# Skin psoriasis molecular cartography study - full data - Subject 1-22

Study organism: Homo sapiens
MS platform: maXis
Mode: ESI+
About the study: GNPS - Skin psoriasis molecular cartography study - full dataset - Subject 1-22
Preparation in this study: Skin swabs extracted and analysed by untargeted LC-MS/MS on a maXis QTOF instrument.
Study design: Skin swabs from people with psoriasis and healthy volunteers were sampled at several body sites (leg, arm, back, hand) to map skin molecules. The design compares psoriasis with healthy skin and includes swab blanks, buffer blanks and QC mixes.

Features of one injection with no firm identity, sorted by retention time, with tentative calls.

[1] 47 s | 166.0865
Peak: 103.052 / 3, Peak: 120.081 / 93 C8H10N+ (loss of CH2O2), Peak: 121.086 / 5, Peak: 149.061 / 4, Peak: 166.086 / 100 precursor
Annotation: Ion formula C9H12NO2+; adduct and structure open. This scan alone may not settle the call.
Chance of each structure: 30% Cinnamic acid, O=C(O)C=Cc1ccccc1 as [M+NH4]+; 4% Phenylalanine, NC(Cc1ccccc1)C(=O)O as [M+H]+; 66% none of these

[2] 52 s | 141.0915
Peak: 82.027 / 24, Peak: 84.044 / 6, Peak: 97.065 / 99 C6H9O+ (loss of C2H4O), Peak: 97.993 / 8, Peak: 99.082 / 6, Peak: 100.044 / 8, Peak: 113.061 / 11 C6H9O2+ (loss of C2H4), Peak: 113.093 / 8, Peak: 114.077 / 3, Peak: 115.077 / 6, Peak: 122.057 / 6, Peak: 123.043 / 6, Peak: 123.081 / 17 C8H11O+ (loss of H2O), Peak: 141.092 / 100 precursor
Annotation: Likely formula C8H12O2 ([M+H]+, ion C8H13O2+). This scan alone may not settle the call.
Chance of each structure for C8H12O2 [M+H]+: 9% 3,3-bis(ethenyl)dioxane, C=CC1(C=C)CCCOO1; 3% 1,4-dioxaspiro[4.5]dec-6-ene, C1=CC2(CCC1)OCCO2; 88% none of these

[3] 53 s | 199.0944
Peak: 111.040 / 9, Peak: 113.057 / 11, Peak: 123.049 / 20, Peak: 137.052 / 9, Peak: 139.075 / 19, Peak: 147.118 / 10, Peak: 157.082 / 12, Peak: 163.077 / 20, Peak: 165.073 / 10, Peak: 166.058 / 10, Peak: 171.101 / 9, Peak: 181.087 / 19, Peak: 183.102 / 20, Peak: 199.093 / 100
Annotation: Ion formula C8H16NaO4+; adduct and structure open. This ion alone may not settle the call.

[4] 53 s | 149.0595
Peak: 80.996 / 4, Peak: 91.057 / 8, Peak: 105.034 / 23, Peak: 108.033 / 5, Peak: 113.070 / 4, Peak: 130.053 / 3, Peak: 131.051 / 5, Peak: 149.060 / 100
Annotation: Likely formula C9H8O2 ([M+H]+, ion C9H9O2+).

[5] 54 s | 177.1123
Peak: 91.051 / 4, Peak: 97.065 / 32 C6H9O+ (loss of C2H8O3), Peak: 101.060 / 11 C5H9O2+ (loss of C3H8O2), Peak: 102.063 / 3, Peak: 123.097 / 3, Peak: 124.046 / 4, Peak: 141.092 / 100 C8H13O2+ (loss of 2 H2O), Peak: 141.964 / 4, Peak: 142.095 / 4, Peak: 143.065 / 4, Peak: 159.068 / 10, Peak: 159.099 / 16, Peak: 159.971 / 3, Peak: 167.039 / 5
Annotation: Likely formula C8H16O4 ([M+H]+, ion C8H17O4+). This scan alone may not settle the call.

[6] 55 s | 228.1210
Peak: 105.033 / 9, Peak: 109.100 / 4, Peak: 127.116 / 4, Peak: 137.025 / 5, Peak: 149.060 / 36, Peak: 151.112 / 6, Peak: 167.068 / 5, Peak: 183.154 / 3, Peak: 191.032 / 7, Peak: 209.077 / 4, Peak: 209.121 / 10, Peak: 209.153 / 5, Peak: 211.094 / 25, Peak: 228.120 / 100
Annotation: Mass differences fit NH3 to 211.094.

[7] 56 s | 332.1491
Peak: 105.033 / 9 C7H5O+ benzoyl, Peak: 137.059 / 7 C8H9O2+, Peak: 149.060 / 100 C9H9O2+, Peak: 150.063 / 15
Annotation: Likely Diethylene glycol dibenzoate, O=C(OCCOCCOC(=O)c1ccccc1)c1ccccc1 (C18H18O5, [M+NH4]+). Class: Benzene and substituted derivatives.
Chance of each structure for C18H18O5 [M+NH4]+: 74% Diethylene glycol dibenzoate, O=C(OCCOCCOC(=O)c1ccccc1)c1ccccc1; 26% none of these

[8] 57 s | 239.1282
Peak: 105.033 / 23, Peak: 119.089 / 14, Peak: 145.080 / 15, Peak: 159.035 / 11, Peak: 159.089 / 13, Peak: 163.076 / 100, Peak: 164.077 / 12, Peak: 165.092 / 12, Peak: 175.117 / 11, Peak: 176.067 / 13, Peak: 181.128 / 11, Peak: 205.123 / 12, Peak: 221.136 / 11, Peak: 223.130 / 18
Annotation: Tentative composition C13H19O4+.

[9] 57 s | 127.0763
Peak: 81.066 / 17, Peak: 85.065 / 4 C5H9O+ (loss of C2H2O), Peak: 90.949 / 6, Peak: 99.048 / 7, Peak: 99.079 / 32 C6H11O+ (loss of CO), Peak: 107.972 / 7, Peak: 109.065 / 15 C7H9O+ (loss of H2O), Peak: 109.100 / 4, Peak: 111.043 / 14 C6H7O2+ (loss of CH4), Peak: 127.076 / 100 precursor
Annotation: Tentative composition C7H11O2+. This scan alone may not settle the call.
Chance of each structure for C7H10O2 [M+H]+: 6% 2,2,4-trimethylfuran-3-one, CC1=COC(C)(C)C1=O; 3% 3,4-Dimethyl-1,2-cyclopentanedione, CC1CC(=O)C(=O)C1C; 3% 3-Methyl-1,2-cyclohexanedione, CC1CCCC(=O)C1=O; 88% none of these

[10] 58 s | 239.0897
Peak: 93.070 / 8 C7H9+, Peak: 95.089 / 8, Peak: 105.034 / 50 C7H5O+, Peak: 157.055 / 16, Peak: 163.075 / 47 C10H11O2+ (loss of H5NaO3), Peak: 164.082 / 16, Peak: 175.055 / 10, Peak: 181.084 / 8 C8H14NaO3+ (loss of C2H2O2), Peak: 202.044 / 8, Peak: 203.056 / 10, Peak: 203.104 / 11, Peak: 214.082 / 13, Peak: 221.080 / 10 C10H14NaO4+ (loss of H2O), Peak: 239.091 / 100 precursor
Annotation: Tentative composition C10H16NaO5+. This ion alone may not settle the call.

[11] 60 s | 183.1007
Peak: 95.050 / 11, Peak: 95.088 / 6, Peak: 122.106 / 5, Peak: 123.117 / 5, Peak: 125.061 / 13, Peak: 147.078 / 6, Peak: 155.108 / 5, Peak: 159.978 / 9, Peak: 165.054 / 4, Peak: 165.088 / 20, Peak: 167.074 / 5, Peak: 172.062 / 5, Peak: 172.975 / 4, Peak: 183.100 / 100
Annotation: Tentative composition C10H15O3+.

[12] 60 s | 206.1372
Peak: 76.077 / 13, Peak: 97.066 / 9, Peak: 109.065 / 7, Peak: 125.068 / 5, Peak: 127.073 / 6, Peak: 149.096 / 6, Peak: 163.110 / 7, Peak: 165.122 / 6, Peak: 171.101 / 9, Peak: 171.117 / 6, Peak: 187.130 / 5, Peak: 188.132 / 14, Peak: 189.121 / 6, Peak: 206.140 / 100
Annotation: Ion formula C9H20NO4+; adduct and structure open. This scan alone may not settle the call.

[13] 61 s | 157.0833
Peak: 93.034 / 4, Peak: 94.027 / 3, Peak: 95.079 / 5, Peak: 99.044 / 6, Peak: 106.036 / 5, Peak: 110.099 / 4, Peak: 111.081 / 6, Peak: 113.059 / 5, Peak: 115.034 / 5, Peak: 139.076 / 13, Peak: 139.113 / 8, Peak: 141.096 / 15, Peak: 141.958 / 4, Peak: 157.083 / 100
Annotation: Tentative composition C6H14NaO3+. This scan alone may not settle the call.

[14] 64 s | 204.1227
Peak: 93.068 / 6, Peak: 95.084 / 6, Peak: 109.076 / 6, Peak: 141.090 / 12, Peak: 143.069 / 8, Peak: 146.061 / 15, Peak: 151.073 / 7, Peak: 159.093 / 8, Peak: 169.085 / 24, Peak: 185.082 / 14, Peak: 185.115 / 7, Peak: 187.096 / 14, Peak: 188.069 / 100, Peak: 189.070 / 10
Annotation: Tentative composition C9H18NO4+. Some main peaks are unassigned, so the spectrum may be mixed.

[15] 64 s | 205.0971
Peak: 132.080 / 3, Peak: 144.081 / 7 C10H10N+ (loss of CH3NO2), Peak: 146.063 / 16, Peak: 159.095 / 5, Peak: 169.085 / 5, Peak: 169.123 / 3, Peak: 170.061 / 4, Peak: 171.103 / 5, Peak: 187.098 / 6, Peak: 188.071 / 100 C11H10NO2+ (loss of NH3), Peak: 189.075 / 18, Peak: 189.110 / 4, Peak: 205.098 / 21 precursor
Annotation: Likely formula C11H12N2O2 ([M+H]+, ion C11H13N2O2+). This scan alone may not settle the call.
Chance of each structure for C11H12N2O2 [M+H]+: 21% Tryptophan, NC(Cc1c[nH]c2ccccc12)C(=O)O; 79% none of these
